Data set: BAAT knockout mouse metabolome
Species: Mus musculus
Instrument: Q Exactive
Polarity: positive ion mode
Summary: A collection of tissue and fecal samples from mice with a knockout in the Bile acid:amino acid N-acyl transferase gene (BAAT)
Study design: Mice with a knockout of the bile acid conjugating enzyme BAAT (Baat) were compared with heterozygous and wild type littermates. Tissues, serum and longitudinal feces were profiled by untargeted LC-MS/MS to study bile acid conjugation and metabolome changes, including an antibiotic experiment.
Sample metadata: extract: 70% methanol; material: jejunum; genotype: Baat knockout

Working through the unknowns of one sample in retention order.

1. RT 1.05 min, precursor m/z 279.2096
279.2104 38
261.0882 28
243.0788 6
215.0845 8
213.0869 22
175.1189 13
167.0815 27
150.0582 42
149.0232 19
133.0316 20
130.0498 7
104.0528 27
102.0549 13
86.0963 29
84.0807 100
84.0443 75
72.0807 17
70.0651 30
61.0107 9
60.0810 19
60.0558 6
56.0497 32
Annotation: By mass alone: 86.0963 C5H12N+, 72.0807 C4H10N+, 70.0651 C4H8N+, 60.0810 C3H10N+, 56.0497 C3H6N+. Possible markers: 86.0963 (leucine or isoleucine immonium), 70.0651 (proline immonium). Formula: undetermined. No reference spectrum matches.

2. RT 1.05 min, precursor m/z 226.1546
226.1547 73 C11H20N3O2+ (precursor)
209.1282 100 C11H17N2O2+ (loss of NH3)
184.9846 5
181.1334 6 C10H17N2O+ (loss of CH3NO)
179.9803 6
161.9694 21
160.0050 3
154.0733 10 C7H10N2O2+•
153.0656 4
140.9958 4
139.9883 3
125.0708 47 C6H9N2O+
120.0806 11 C8H10N+
117.9797 32
116.9719 20
114.9560 4
112.0756 3
84.0807 21 C5H10N+
70.0650 35 C4H8N+
55.9347 3
Annotation: Likely formula C11H19N3O2 ([M+H]+, ion C11H20N3O2+). Likely class: Carboxylic acids and derivatives. Estimated probability 0.79.
Ranked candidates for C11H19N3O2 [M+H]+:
  NCCCCC1NC(=O)C2CCCN2C1=O: 0.30
  other: 0.70

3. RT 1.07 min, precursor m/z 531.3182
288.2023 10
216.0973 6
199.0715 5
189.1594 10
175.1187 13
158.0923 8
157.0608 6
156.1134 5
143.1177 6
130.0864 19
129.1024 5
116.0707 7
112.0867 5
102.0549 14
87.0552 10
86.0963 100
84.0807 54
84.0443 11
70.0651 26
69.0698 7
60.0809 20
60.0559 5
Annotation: By mass alone: 158.0923 C6H12N3O2+, 157.0608 C6H9N2O3+, 143.1177 C7H15N2O+, 130.0864 C6H12NO2+, 116.0707 C5H10NO2+, 112.0867 C5H10N3+, 102.0549 C4H8NO2+, 87.0552 C3H7N2O+, 86.0963 C5H12N+, 84.0807 C5H10N+, 84.0443 C4H6NO+, 70.0651 C4H8N+, 69.0698 C5H9+, 60.0809 C3H10N+. Possible markers: 86.0963 (leucine or isoleucine immonium), 84.0807 (lysine or pipecolate immonium), 70.0651 (proline immonium). Candidate ion formulas, none certain: C28H43N4O6+, score 0.11. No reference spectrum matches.

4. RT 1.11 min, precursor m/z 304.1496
304.1494 6 C12H22N3O6+ (precursor)
215.1024 21 C9H15N2O4+ (loss of C3H7NO2)
205.0818 10 C7H13N2O5+ (loss of C5H9NO)
187.1075 29 C8H15N2O3+
187.0717 8 C7H11N2O4+
169.0970 5 C8H13N2O2+
159.0763 7 C6H11N2O3+
143.1178 5 C7H15N2O+
142.0862 7 C7H12NO2+
141.0656 5 C6H9N2O2+
127.0864 4 C6H11N2O+
124.0390 5 C6H6NO2+
111.0745 11
110.0712 46 C5H8N3+
102.0547 6 C4H8NO2+
88.0392 8 C3H6NO2+
86.0963 15 C5H12N+
84.0443 6 C4H6NO+
83.0602 5 C4H7N2+
72.0807 100 C4H10N+
70.0650 5 C4H8N+
55.0544 9 C4H7+
Annotation: Likely formula C12H21N3O6 ([M+H]+, ion C12H22N3O6+). Likely class: Polypeptides. Estimated probability 0.97.
Ranked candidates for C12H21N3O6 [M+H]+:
  Val-Asp-Ala, CC(NC(=O)C(CC(=O)O)NC(=O)C(N)C(C)C)C(=O)O: 0.30
  other: 0.70

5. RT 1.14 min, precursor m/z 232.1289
232.1305 3 C9H18N3O4+ (precursor)
204.0311 5
188.0368 5
187.1088 3
175.1077 16 C7H15N2O3+ (loss of C2H3NO)
157.0973 2
129.1021 20 C6H13N2O+
118.0861 58 C5H12NO2+
115.0502 19 C4H7N2O2+
87.0552 26 C3H7N2O+
86.0963 30 C5H12N+
84.0810 2
72.0807 100 C4H10N+
55.0544 5 C4H7+
Annotation: [M+H]+ of C9H17N3O4; a weak lead is Gly-Gly-Val, CC(C)C(NC(=O)CNC(=O)CN)C(=O)O or something close to it. Likely class: Carboxylic acids and derivatives. Estimated probability 0.65.
Ranked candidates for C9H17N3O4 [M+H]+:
  Gly-Gly-Val, CC(C)C(NC(=O)CNC(=O)CN)C(=O)O: 0.65
  2-[[2-[(2-aminoacetyl)amino]acetyl]amino]pentanoic acid, CCCC(NC(=O)CNC(=O)CN)C(=O)O: 0.05
  other: 0.30

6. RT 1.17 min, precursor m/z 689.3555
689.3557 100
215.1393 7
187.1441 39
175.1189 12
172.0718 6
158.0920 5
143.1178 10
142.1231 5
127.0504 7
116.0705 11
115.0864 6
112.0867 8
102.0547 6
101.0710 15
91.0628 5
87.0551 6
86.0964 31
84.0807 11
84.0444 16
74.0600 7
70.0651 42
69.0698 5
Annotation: By mass alone: 172.0718 C6H10N3O3+, 158.0920 C6H12N3O2+, 143.1178 C7H15N2O+, 142.1231 C8H16NO+, 127.0504 C5H7N2O2+, 116.0705 C5H10NO2+, 115.0864 C5H11N2O+, 112.0867 C5H10N3+, 102.0547 C4H8NO2+, 101.0710 C4H9N2O+, 87.0551 C3H7N2O+, 86.0964 C5H12N+, 84.0807 C5H10N+, 84.0444 C4H6NO+, 74.0600 C3H8NO+, 70.0651 C4H8N+, 69.0698 C5H9+. Possible markers: 86.0964 (leucine or isoleucine immonium), 84.0807 (lysine or pipecolate immonium), 84.0444 (glutamate or glutamine fragment). Formula: undetermined. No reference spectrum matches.

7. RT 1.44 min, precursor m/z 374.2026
285.1548 11 C12H21N4O4+ (loss of C3H7NO2)
214.1183 24 C9H16N3O3+
199.1799 10 C11H23N2O+
186.0868 6 C7H12N3O3+
161.0922 14 C6H13N2O3+
147.1126 26 C6H15N2O2+
147.0766 8 C5H11N2O3+
143.1178 8 C7H15N2O+
130.0863 18 C6H12NO2+
129.1023 12 C6H13N2O+
129.0654 5 C5H9N2O2+
110.0711 8 C5H8N3+
101.0709 6 C4H9N2O+
87.0995 9
87.0552 8 C3H7N2O+
86.0963 90 C5H12N+
84.0807 23 C5H10N+
84.0443 8 C4H6NO+
72.0807 100 C4H10N+
70.0651 41 C4H8N+
69.0699 6 C5H9+
55.0544 6 C4H7+
Annotation: Likely formula C15H27N5O6 ([M+H]+, ion C15H28N5O6+). A better scan would help confirm this. Estimated probability 0.78.

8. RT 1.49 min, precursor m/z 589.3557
589.3554 100 C26H49N6O9+ (precursor)
490.2885 7
375.2582 5
227.1015 4 C10H15N2O4+
199.1087 3
187.1076 11 C8H15N2O3+
159.1127 44 C7H15N2O2+
129.1026 5 C6H13N2O+
114.0912 14 C6H12NO+
102.0914 8 C5H12NO+
87.0554 10 C3H7N2O+
86.0964 9 C5H12N+
85.0646 12 C5H9O+
84.0806 47 C5H10N+
84.0443 5 C4H6NO+
74.0600 4 C3H8NO+
72.0807 45 C4H10N+
70.0651 14 C4H8N+
67.0545 3 C5H7+
60.0810 4 C3H10N+
60.0447 6 C2H6NO+
55.0545 3 C4H7+
Annotation: Ion formula probably C26H49N6O9+. This ion alone may not settle the call. Estimated probability 0.63.

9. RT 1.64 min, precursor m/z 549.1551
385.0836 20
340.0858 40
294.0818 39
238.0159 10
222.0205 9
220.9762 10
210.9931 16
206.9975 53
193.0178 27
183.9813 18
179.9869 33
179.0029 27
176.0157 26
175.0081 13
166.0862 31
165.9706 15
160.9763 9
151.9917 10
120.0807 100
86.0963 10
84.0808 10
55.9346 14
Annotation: By mass alone: 120.0807 C8H10N+, 86.0963 C5H12N+, 84.0808 C5H10N+. Possible markers: 120.0807 (phenylalanine immonium). Formula: undetermined. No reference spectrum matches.

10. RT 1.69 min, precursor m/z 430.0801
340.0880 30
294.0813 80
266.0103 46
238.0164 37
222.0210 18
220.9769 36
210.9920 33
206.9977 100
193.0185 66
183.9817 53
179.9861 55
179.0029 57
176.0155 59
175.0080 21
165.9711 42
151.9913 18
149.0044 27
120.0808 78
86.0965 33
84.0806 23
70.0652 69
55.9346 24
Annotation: Probably not a sample metabolite as such: iron adduct ion, FeC16H24NO9+. Estimated probability 0.69.

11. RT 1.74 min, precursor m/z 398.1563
297.1076 22 C13H17N2O6+
268.0772 21 C7H14N3O8+
217.0815 100 C8H13N2O5+
189.0868 47 C7H13N2O4+
182.0811 51 C9H12NO3+
171.0764 44 C7H11N2O3+
165.0542 26 C9H9O3+
147.0585 12
145.0969 9 C6H13N2O2+
144.0654 8 C6H10NO3+
136.0755 61 C8H10NO+
129.0657 34 C5H9N2O2+
123.0442 11 C7H7O2+
119.0490 10 C8H7O+
110.0711 19 C5H8N3+
101.0709 14 C4H9N2O+
88.0393 13 C3H6NO2+
85.0395 17 C3H5N2O+
84.0443 22 C4H6NO+
74.0600 83 C3H8NO+
70.0652 13 C4H8N+
56.0497 23 C3H6N+
Annotation: [M+H]+ of C17H23N3O8; a weak lead is Thr-Asp-Tyr, CC(O)C(N)C(=O)NC(CC(=O)O)C(=O)NC(Cc1ccc(O)cc1)C(=O)O or something close to it. Likely class: Polypeptides. Estimated probability 0.54.
Ranked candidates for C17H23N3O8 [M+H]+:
  Thr-Asp-Tyr, CC(O)C(N)C(=O)NC(CC(=O)O)C(=O)NC(Cc1ccc(O)cc1)C(=O)O: 0.54
  other: 0.46

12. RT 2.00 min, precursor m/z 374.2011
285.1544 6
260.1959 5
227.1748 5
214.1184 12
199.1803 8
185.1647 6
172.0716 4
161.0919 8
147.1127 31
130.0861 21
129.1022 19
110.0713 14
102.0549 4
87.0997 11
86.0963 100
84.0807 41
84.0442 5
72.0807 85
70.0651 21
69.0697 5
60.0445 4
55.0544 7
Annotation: By mass alone: 161.0919 C6H13N2O3+, 147.1127 C6H15N2O2+, 130.0861 C6H12NO2+, 129.1022 C6H13N2O+, 110.0713 C5H8N3+, 86.0963 C5H12N+, 84.0807 C5H10N+, 72.0807 C4H10N+, 70.0651 C4H8N+, 55.0544 C4H7+. Possible markers: 86.0963 (leucine or isoleucine immonium), 84.0807 (lysine or pipecolate immonium), 70.0651 (proline immonium). Formula: undetermined. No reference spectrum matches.

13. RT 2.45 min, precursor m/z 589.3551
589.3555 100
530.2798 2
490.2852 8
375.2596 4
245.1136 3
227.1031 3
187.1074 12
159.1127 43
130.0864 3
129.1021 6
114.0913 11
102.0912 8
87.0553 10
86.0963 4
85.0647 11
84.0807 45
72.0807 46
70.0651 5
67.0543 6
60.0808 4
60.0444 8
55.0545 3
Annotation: By mass alone: 159.1127 C7H15N2O2+, 130.0864 C6H12NO2+, 129.1021 C6H13N2O+, 114.0913 C6H12NO+, 102.0912 C5H12NO+, 87.0553 C3H7N2O+, 86.0963 C5H12N+, 85.0647 C5H9O+, 84.0807 C5H10N+, 72.0807 C4H10N+, 70.0651 C4H8N+, 67.0543 C5H7+, 60.0808 C3H10N+, 60.0444 C2H6NO+, 55.0545 C4H7+. Possible markers: 84.0807 (lysine or pipecolate immonium). Candidate ion formulas, none certain: C26H49N6O9+, score 0.26. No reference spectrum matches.

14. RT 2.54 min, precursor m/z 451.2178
247.1284 47 C10H19N2O5+
229.1173 9 C10H17N2O4+
212.0914 5 C10H14NO4+
205.0968 46 C11H13N2O2+
201.1233 18 C9H17N2O3+
188.0706 100 C11H10NO2+
187.1082 6 C8H15N2O3+
166.0861 7 C9H12NO2+
159.0914 8 C10H11N2+
146.0599 71 C9H8NO+
144.0807 11 C10H10N+
141.1018 8 C7H13N2O+
132.1019 30 C6H14NO2+
132.0809 5 C9H10N+
118.0648 15 C8H8N+
113.1071 3
110.0712 4 C5H8N3+
110.0232 5 C5H4NO2+
88.0392 18 C3H6NO2+
86.0963 53 C5H12N+
72.0807 7 C4H10N+
70.0652 7 C4H8N+
Annotation: Ion formula probably C21H31N4O7+. This spectrum alone may not be enough to confirm it. Estimated probability 0.53.
Ranked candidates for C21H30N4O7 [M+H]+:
  CC(C)C(NC(=O)C(N)CCC(=O)O)C(=O)NC(Cc1ccccc1)C(=O)NCC(=O)O (in silico): 0.10
  other: 0.90

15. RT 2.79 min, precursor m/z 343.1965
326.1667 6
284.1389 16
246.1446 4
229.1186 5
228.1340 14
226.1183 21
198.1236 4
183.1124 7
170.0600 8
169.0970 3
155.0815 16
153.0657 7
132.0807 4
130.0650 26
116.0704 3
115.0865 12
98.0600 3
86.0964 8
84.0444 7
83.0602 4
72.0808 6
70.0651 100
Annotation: Candidate ion formulas, none certain: C15H27N4O5+, score 0.90. If right, neutral C15H26N4O5, [M+H]+. Under C15H27N4O5+: assigned ions: 229.1186 C10H17N2O4+, 228.1340 C10H18N3O3+, 226.1183 C10H16N3O3+, 198.1236 C9H16N3O2+, 183.1124 C9H15N2O2+, 170.0600 C11H8NO+, 155.0815 C7H11N2O2+, 153.0657 C7H9N2O2+, 130.0650 C9H8N+, 115.0865 C5H11N2O+, 86.0964 C5H12N+, 84.0444 C4H6NO+, 72.0808 C4H10N+, 70.0651 C4H8N+. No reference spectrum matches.
